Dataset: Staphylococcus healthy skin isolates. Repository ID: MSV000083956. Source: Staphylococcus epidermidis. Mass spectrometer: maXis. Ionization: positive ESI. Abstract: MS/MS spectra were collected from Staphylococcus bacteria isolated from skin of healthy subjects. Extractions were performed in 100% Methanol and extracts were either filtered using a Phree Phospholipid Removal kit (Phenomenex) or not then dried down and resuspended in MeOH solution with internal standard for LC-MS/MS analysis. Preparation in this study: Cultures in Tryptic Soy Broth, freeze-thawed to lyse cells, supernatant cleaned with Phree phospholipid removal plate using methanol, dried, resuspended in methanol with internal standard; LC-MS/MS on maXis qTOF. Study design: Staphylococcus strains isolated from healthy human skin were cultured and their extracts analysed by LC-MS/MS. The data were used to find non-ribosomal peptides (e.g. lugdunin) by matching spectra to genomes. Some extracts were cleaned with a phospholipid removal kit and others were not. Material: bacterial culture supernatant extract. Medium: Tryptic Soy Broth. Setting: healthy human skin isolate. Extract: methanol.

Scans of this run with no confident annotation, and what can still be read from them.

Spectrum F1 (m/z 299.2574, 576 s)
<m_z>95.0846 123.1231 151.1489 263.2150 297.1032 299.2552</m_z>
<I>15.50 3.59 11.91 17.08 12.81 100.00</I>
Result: Ion formula probably C18H35O3+. A better scan would help confirm this.

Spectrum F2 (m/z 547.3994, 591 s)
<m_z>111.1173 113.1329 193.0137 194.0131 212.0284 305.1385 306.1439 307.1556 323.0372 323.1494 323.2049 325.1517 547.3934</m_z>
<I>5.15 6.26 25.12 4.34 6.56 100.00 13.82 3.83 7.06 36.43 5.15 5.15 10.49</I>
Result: Tentatively Tris(2-ethylhexyl)trimellitate, CCCCC(CC)COC(=O)c1ccc(C(=O)OCC(CC)CCCC)c(C(=O)OCC(CC)CCCC)c1 or a related isomer (C33H54O6, [M+H]+).
Annotated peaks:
547.3934 precursor
323.1494 C17H23O6+
305.1385 C17H21O5+
193.0137 C9H5O5+
113.1329 C8H17+
111.1173 C8H15+
Chance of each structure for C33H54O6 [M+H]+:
Tris(2-ethylhexyl)trimellitate, CCCCC(CC)COC(=O)c1ccc(C(=O)OCC(CC)CCCC)c(C(=O)OCC(CC)CCCC)c1 (0.50)
trioctyl benzene-1,2,4-tricarboxylate, CCCCCCCCOC(=O)c1ccc(C(=O)OCCCCCCCC)c(C(=O)OCCCCCCCC)c1 (0.14)
tris(6-methylheptyl) benzene-1,2,4-tricarboxylate, CC(C)CCCCCOC(=O)c1ccc(C(=O)OCCCCCC(C)C)c(C(=O)OCCCCCC(C)C)c1 (0.09)
trioctan-2-yl benzene-1,2,4-tricarboxylate, CCCCCCC(C)OC(=O)c1ccc(C(=O)OC(C)CCCCCC)c(C(=O)OC(C)CCCCCC)c1 (0.04)
something else (0.23)

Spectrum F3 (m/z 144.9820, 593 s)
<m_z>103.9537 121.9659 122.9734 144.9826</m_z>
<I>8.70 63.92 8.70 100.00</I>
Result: Ion formula probably C5H2N2NaS+. A better scan would help confirm this.

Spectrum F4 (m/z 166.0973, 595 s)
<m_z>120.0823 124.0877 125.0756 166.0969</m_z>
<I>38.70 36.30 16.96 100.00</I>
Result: C8H12N3O+; most likely C8H11N3O as [M+H]+. No structure assigned.

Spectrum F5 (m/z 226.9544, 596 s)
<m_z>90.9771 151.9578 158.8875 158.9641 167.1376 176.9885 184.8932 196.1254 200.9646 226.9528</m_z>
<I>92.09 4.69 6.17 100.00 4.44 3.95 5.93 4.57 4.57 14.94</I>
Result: Likely inorganic or metal-containing ion. A better scan would help confirm this.

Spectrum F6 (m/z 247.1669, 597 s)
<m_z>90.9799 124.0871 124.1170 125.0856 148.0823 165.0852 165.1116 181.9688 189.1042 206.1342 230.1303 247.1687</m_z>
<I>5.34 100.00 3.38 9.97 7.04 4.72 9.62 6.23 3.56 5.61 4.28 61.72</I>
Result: Ion formula probably C12H19N6+. A better scan would help confirm this.
Annotated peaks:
247.1687 precursor
165.1116 C8H13N4+ loss of C4H6N2
124.0871 C6H10N3+ loss of C6H9N3

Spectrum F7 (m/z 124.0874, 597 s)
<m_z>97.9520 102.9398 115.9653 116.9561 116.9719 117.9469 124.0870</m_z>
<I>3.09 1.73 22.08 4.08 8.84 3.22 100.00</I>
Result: Ion formula probably C6H10N3+.

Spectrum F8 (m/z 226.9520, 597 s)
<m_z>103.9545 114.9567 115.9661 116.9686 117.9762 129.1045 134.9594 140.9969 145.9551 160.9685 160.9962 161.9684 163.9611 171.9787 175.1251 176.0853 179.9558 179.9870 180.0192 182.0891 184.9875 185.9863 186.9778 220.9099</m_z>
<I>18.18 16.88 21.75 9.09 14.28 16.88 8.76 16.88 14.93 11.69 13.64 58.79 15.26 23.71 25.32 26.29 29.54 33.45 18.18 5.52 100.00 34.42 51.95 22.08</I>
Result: Likely inorganic or metal-containing ion. A better scan would help confirm this.

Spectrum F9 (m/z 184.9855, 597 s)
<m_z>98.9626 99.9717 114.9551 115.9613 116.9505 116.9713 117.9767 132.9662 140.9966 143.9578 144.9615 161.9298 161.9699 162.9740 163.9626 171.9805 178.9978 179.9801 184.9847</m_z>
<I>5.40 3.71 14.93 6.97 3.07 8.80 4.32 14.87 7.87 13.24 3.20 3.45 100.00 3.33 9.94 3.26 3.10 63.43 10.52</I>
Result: Likely inorganic or metal-containing ion.

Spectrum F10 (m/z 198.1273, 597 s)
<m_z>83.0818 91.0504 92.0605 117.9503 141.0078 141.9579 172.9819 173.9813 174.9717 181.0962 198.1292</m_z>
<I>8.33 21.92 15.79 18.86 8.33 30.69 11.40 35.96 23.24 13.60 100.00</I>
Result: Composition C14H16N+; not identified further. A better scan would help confirm this.

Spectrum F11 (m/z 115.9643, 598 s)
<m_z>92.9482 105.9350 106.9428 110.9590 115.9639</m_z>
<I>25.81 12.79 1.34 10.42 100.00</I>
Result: Likely inorganic or metal-containing ion. A better scan would help confirm this.

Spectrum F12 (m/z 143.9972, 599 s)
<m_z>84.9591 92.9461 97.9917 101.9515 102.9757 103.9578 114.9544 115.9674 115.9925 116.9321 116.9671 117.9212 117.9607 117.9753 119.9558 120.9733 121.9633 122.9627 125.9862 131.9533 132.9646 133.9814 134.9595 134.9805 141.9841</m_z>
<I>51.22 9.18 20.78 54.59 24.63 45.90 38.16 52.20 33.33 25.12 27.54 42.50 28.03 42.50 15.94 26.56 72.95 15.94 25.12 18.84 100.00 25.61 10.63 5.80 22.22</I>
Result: Likely inorganic or metal-containing ion. A better scan would help confirm this.

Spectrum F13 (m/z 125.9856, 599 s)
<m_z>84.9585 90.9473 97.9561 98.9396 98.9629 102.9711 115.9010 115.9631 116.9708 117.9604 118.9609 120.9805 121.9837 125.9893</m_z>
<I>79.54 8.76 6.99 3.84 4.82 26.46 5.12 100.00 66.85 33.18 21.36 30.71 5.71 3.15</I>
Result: Likely inorganic or metal-containing ion.

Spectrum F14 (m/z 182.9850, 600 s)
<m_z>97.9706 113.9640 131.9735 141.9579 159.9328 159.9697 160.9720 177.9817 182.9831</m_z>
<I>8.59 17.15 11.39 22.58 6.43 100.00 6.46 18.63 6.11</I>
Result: Likely inorganic or metal-containing ion.

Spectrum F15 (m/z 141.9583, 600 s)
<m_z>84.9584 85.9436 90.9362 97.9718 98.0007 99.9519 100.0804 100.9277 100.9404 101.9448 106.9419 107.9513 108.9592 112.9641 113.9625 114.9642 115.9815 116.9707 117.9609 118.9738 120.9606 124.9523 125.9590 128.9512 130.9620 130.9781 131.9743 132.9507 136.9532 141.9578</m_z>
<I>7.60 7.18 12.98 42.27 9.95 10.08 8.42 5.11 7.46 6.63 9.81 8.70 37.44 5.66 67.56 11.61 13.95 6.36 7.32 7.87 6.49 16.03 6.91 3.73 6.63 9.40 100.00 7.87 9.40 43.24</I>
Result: Likely inorganic or metal-containing ion. A better scan would help confirm this.
